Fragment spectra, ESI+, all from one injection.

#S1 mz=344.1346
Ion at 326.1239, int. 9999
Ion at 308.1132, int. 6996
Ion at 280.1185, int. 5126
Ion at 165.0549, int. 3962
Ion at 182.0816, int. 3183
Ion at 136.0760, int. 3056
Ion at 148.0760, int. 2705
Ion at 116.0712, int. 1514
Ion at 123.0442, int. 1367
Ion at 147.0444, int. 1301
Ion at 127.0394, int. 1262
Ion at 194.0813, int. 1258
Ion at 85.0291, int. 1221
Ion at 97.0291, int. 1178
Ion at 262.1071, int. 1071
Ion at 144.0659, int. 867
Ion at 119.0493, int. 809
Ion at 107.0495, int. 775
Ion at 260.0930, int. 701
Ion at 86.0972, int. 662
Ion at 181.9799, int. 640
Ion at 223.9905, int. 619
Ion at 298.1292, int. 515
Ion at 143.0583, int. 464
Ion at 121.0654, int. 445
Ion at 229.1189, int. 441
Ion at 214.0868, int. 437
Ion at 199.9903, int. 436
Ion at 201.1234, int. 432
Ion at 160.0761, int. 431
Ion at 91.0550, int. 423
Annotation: [M+H]+ of C15H21NO8; probably N-Fructosyl tyrosine, O=C(O)C(Cc1ccc(O)cc1)NCC1(O)OC(CO)C(O)C1O or a near isomer. Likely class: Carboxylic acids and derivatives. (p = 0.82). Retention 0.7 min.
Candidates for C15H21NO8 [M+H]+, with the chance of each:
- N-(1-deoxy-fructopyranos-1-yl)-tyrosine betaine, O=C(O)C(Cc1ccc(O)cc1)NCC1(O)OCC(O)C(O)C1O 18%
- N-Fructosyl tyrosine, O=C(O)C(Cc1ccc(O)cc1)NCC1(O)OC(CO)C(O)C1O 17%
- O=C(O)C(Cc1ccc(O)cc1)NCC(=O)C(O)C(O)C(O)CO 3%
- other 62%
Peaks:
- 326.1239: C15H20NO7+ loss of H2O
- 298.1292: C14H20NO6+ loss of CH2O2
- 280.1185: C14H18NO5+ loss of CH2O2 + H2O
- 260.0930: C14H14NO4+ loss of CH8O4
- 214.0868: C13H12NO2+
- 194.0813: C10H12NO3+
- 182.0816: C9H12NO3+
- 165.0549: C9H9O3+
- 160.0761: C10H10NO+
- 148.0760: C9H10NO+
- 147.0444: C9H7O2+
- 144.0659: C6H10NO3+
- 136.0760: C8H10NO+
- 127.0394: C6H7O3+
- 123.0442: C7H7O2+
- 121.0654: C8H9O+
- 119.0493: C8H7O+
- 116.0712: C5H10NO2+
- 107.0495: C7H7O+
- 97.0291: C5H5O2+
- 91.0550: C7H7+
- 86.0972: C5H12N+
- 85.0291: C4H5O2+

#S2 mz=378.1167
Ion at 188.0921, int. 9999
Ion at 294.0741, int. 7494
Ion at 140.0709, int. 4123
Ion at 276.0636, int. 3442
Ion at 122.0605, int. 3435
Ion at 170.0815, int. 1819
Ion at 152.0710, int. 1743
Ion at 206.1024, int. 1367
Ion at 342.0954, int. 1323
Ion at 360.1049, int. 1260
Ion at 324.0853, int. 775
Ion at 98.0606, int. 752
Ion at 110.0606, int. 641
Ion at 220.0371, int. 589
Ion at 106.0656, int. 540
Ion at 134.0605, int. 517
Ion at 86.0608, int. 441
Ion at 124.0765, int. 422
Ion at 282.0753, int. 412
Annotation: Ion formula probably C11H25NO11P+. (p = 0.66). Retention 0.6 min.
Candidates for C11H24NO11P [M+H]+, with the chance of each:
- O=P(O)(OCCNC1C(O)OC(CO)C(O)C1O)OCC(O)CO (in silico) 15%
- other 85%
Peaks:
- 342.0954: C11H21NO9P+ loss of 2 H2O
- 324.0853: C11H19NO8P+ loss of 3 H2O
- 294.0741: C10H17NO7P+ loss of CH8O4
- 282.0753: C9H17NO7P+ loss of C2H8O4
- 276.0636: C10H15NO6P+
- 206.1024: C8H16NO5+
- 188.0921: C8H14NO4+
- 170.0815: C8H12NO3+
- 152.0710: C8H10NO2+
- 140.0709: C7H10NO2+
- 134.0605: C8H8NO+
- 124.0765: C7H10NO+
- 122.0605: C7H8NO+
- 110.0606: C6H8NO+
- 106.0656: C7H8N+
- 98.0606: C5H8NO+
- 86.0608: C4H8NO+

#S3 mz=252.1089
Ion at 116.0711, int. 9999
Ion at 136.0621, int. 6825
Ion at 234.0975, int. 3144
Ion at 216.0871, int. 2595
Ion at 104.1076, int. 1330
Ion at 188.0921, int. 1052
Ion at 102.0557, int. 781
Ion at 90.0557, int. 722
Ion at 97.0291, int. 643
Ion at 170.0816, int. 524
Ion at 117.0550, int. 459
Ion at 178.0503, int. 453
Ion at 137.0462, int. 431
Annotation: Likely formula C9H17NO7 ([M+H]+, ion C9H18NO7+). (p = 0.89). Retention 0.7 min.
Candidates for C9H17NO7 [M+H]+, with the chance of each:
- CC(NC(C=O)C(O)C(O)C(O)CO)C(=O)O 12%
- other 88%
Peaks:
- 234.0975: C9H16NO6+ loss of H2O
- 216.0871: C9H14NO5+ loss of 2 H2O
- 188.0921: C8H14NO4+ loss of CH2O2 + H2O
- 170.0816: C8H12NO3+ loss of CH6O4
- 117.0550: C5H9O3+
- 116.0711: C5H10NO2+
- 104.1076: C5H14NO+
- 102.0557: C4H8NO2+
- 97.0291: C5H5O2+
- 90.0557: C3H8NO2+

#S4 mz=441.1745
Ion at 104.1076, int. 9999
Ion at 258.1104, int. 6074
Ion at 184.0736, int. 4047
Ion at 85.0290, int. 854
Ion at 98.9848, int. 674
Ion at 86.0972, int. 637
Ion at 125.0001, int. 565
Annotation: Fragments with one fitting formula: 104.1076 C5H14NO+, 86.0972 C5H12N+, 85.0290 C4H5O2+. Commonly read as 104.1076 (choline), though other structures fit. Formula: undetermined. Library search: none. Retention 0.7 min.

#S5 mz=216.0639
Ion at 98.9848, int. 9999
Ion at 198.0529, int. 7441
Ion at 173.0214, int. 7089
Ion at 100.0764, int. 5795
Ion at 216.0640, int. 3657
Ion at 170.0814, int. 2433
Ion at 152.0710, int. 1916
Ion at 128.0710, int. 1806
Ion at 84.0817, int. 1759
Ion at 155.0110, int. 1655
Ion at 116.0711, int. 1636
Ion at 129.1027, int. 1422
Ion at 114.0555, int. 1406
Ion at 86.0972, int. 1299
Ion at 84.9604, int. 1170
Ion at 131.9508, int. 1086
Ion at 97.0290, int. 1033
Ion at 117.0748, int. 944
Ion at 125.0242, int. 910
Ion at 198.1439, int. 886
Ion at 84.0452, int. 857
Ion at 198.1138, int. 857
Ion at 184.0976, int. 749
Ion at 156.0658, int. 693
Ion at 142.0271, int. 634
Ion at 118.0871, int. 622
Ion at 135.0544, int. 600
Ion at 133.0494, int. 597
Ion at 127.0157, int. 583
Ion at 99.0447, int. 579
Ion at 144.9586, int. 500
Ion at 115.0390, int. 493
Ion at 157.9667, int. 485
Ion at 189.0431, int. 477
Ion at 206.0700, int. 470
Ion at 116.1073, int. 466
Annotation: Likely glycerol-3-phosphoethanolamine, NCCOP(=O)(O)OCC(O)CO (C5H14NO6P, [M+H]+). (p = 0.88). Retention 0.6 min.
Candidates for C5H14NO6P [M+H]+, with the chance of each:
- glycerol-3-phosphoethanolamine, NCCOP(=O)(O)OCC(O)CO 88%
- other 12%
Peaks:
- 216.0640: C5H15NO6P+ (precursor)
- 198.0529: C5H13NO5P+ loss of H2O
- 173.0214: C3H10O6P+ loss of C2H5N
- 155.0110: C3H8O5P+ loss of C2H7NO
- 142.0271: C2H9NO4P+ loss of C3H6O2
- 127.0157: C2H8O4P+ loss of C3H7NO2
- 118.0871: C5H12NO2+ loss of H3PO4
- 116.0711: C5H10NO2+ loss of H5O4P
- 115.0390: C5H7O3+
- 114.0555: C5H8NO2+
- 100.0764: C5H10NO+
- 99.0447: C5H7O2+
- 98.9848: H4O4P+
- 97.0290: C5H5O2+
- 86.0972: C5H12N+
- 84.0817: C5H10N+
- 84.0452: C4H6NO+

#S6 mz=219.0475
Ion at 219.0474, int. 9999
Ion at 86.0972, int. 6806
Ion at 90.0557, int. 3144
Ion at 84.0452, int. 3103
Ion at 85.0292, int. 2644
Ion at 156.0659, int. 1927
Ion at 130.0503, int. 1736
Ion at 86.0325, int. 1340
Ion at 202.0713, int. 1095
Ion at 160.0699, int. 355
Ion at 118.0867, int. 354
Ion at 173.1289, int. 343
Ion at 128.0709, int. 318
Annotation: Formula: undetermined. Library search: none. Retention 0.6 min.

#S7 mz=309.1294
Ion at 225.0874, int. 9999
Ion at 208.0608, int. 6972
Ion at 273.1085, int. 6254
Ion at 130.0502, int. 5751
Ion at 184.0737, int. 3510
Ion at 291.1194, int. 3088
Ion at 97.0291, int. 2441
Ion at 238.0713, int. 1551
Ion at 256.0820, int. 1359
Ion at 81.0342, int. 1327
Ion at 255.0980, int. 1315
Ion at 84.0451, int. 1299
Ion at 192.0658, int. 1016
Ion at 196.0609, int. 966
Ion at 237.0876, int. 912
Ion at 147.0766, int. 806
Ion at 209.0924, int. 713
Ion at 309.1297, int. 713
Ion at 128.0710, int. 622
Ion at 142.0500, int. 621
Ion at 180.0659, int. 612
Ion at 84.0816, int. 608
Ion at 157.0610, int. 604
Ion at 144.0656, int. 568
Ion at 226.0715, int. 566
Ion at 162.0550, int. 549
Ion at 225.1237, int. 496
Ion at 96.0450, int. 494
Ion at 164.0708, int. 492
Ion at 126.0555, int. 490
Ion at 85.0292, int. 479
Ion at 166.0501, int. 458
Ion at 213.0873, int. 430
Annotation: Precursor loses H2O to 291.1194, 2 H2O to 273.1085, 3 H2O to 255.0980. Fragments with one fitting formula: 157.0610 C6H9N2O3+, 147.0766 C5H11N2O3+, 142.0500 C6H8NO3+, 130.0502 C5H8NO3+, 128.0710 C6H10NO2+, 97.0291 C5H5O2+, 84.0816 C5H10N+, 84.0451 C4H6NO+, 81.0342 C5H5O+. Formula: undetermined. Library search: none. Retention 0.6 min.

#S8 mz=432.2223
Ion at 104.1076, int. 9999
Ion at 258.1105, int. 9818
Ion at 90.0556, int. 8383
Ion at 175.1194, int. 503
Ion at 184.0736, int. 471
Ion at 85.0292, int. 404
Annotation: Fragments with one fitting formula: 104.1076 C5H14NO+, 90.0556 C3H8NO2+. Commonly read as 104.1076 (choline), though other structures fit. Formula: undetermined. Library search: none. Retention 0.6 min.

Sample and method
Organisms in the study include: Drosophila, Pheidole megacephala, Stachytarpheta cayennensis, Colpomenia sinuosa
MS platform: Q Exactive
Extract: methanol-water (4:1)
Method: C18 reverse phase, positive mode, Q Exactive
Material: insect
Latitude and longitude as deposited: 21.63 N, 158.05 W
Project: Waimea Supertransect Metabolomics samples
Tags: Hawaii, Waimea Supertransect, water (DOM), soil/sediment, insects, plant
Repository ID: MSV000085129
